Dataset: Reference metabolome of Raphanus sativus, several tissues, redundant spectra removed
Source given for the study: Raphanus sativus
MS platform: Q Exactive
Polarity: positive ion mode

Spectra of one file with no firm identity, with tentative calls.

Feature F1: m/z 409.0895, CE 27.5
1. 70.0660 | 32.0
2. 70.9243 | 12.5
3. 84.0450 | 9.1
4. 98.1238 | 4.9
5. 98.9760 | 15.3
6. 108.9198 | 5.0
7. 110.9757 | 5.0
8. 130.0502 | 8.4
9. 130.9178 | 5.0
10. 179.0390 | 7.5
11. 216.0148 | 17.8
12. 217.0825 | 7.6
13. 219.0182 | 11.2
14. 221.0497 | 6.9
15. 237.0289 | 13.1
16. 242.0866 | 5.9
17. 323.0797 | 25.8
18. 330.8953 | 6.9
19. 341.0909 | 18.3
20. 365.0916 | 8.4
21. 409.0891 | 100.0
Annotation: Fragments with one fitting formula: 130.0502 C5H8NO3+, 84.0450 C4H6NO+.

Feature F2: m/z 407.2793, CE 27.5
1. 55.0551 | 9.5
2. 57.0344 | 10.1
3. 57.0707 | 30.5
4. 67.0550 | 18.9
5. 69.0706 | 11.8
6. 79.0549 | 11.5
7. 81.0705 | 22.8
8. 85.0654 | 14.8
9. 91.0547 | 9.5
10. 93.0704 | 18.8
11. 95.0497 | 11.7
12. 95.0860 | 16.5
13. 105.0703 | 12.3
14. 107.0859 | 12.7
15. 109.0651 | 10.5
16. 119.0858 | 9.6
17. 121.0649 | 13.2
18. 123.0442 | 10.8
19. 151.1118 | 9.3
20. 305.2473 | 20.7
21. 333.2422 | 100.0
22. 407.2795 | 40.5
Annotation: C24H39O5+; most likely C24H38O5 as [M+H]+. No structure assigned. (p = 0.84).
Annotated peaks: 55.0551 C4H7+ | 57.0344 C3H5O+ | 57.0707 C4H9+ | 67.0550 C5H7+ | 69.0706 C5H9+ | 79.0549 C6H7+ | 81.0705 C6H9+ | 85.0654 C5H9O+ | 91.0547 C7H7+ | 93.0704 C7H9+ | 95.0497 C6H7O+ | 95.0860 C7H11+ | 105.0703 C8H9+ | 107.0859 C8H11+ | 109.0651 C7H9O+ | 119.0858 C9H11+ | 121.0649 C8H9O+ | 123.0442 C7H7O2+ | 151.1118 C10H15O+ | 305.2473 C20H33O2+ | 407.2795 C24H39O5+ (precursor)

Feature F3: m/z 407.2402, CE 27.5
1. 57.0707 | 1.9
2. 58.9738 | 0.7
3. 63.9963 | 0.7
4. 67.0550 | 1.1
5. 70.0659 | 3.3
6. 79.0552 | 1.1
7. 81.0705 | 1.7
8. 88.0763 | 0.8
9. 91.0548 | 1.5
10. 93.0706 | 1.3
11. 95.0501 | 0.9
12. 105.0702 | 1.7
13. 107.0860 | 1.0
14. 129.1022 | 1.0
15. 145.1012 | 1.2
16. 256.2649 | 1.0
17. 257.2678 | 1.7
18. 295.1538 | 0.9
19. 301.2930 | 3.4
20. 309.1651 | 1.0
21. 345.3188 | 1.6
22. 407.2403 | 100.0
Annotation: Fragments with one fitting formula: 145.1012 C11H13+, 129.1022 C6H13N2O+, 107.0860 C8H11+, 105.0702 C8H9+, 91.0548 C7H7+, 88.0763 C4H10NO+, 81.0705 C6H9+.

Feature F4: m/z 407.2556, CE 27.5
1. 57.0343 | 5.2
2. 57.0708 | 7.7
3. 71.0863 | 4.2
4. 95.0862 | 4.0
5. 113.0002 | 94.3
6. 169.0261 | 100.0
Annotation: C20H40O6P+; most likely C20H39O6P as [M+H]+. No structure assigned. Class: Glycerophospholipids. (p = 0.81).
Structure candidates, most likely first: 16% CCCCCCCCCCCCCCCC(=O)OCC1COP(=O)(OC)O1 as [M+H]+ (in silico) | 9% CCCCCCCCCCCCCCCC(=O)OCC(O)COP(=O)(O)OC as [M+H-H2O]+ | 75% other
Annotated peaks: 57.0343 C3H5O+ | 57.0708 C4H9+ | 71.0863 C5H11+ | 95.0862 C7H11+ | 113.0002 CH6O4P+ | 169.0261 C4H10O5P+

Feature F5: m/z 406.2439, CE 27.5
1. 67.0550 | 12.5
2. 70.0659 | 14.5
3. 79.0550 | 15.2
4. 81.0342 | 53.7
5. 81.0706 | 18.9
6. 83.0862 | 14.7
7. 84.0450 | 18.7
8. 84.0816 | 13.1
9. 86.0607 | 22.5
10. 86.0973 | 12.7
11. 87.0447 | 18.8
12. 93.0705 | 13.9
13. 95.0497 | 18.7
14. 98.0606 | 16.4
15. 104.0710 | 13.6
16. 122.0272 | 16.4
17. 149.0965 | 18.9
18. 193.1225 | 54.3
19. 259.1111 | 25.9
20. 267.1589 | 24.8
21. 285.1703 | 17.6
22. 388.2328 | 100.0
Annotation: C19H36NO8+; most likely C19H35NO8 as [M+H]+. No structure assigned. (p = 0.85).
Annotated peaks: 67.0550 C5H7+ | 70.0659 C4H8N+ | 79.0550 C6H7+ | 81.0342 C5H5O+ | 81.0706 C6H9+ | 83.0862 C6H11+ | 84.0450 C4H6NO+ | 84.0816 C5H10N+ | 86.0607 C4H8NO+ | 86.0973 C5H12N+ | 87.0447 C4H7O2+ | 93.0705 C7H9+ | 95.0497 C6H7O+ | 98.0606 C5H8NO+ | 104.0710 C4H10NO2+ | 149.0965 C10H13O+ | 193.1225 C12H17O2+ | 285.1703 C15H25O5+ | 388.2328 C19H34NO7+

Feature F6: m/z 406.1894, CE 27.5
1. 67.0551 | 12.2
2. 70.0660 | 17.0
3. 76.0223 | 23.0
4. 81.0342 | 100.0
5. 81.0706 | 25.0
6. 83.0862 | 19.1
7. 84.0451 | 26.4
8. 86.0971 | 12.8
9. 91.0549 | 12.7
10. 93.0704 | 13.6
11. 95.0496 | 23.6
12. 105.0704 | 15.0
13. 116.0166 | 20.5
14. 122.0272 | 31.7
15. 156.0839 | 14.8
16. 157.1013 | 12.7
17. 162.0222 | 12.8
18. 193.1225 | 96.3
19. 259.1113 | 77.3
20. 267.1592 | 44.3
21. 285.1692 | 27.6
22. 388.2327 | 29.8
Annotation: Fragments with one fitting formula: 157.1013 C12H13+, 105.0704 C8H9+, 95.0496 C6H7O+, 93.0704 C7H9+, 91.0549 C7H7+, 86.0971 C5H12N+, 83.0862 C6H11+. Tentative formulas, best first: C20H29N3O4P+ (64% of fragment height).

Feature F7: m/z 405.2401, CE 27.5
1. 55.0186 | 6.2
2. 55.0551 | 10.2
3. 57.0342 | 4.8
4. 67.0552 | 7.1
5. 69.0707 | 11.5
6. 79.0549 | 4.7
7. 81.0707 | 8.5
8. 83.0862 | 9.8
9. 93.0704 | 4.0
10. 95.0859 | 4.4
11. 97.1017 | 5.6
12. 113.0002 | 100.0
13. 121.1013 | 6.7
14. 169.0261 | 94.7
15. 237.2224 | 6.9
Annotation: Fragments with one fitting formula: 121.1013 C9H13+, 97.1017 C7H13+, 83.0862 C6H11+. Tentative formulas, best first: C20H38O6P+ (65% of fragment height).

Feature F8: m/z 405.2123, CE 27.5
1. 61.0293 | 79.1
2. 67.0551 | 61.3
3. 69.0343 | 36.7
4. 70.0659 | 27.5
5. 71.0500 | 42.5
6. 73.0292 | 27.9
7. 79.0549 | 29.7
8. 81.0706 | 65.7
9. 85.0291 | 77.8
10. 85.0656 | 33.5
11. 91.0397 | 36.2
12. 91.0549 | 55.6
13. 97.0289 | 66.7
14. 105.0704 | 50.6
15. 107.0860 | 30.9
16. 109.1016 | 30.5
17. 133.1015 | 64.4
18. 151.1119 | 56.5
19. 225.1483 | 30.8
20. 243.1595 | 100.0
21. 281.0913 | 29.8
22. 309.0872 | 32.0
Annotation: Neutral losses: C6H10O5 to 243.1595, C6H12O6 to 225.1483. Fragments with one fitting formula: 151.1119 C10H15O+, 133.1015 C10H13+, 109.1016 C8H13+, 107.0860 C8H11+, 105.0704 C8H9+, 97.0289 C5H5O2+, 91.0549 C7H7+, 91.0397 C3H7O3+, 79.0549 C6H7+.
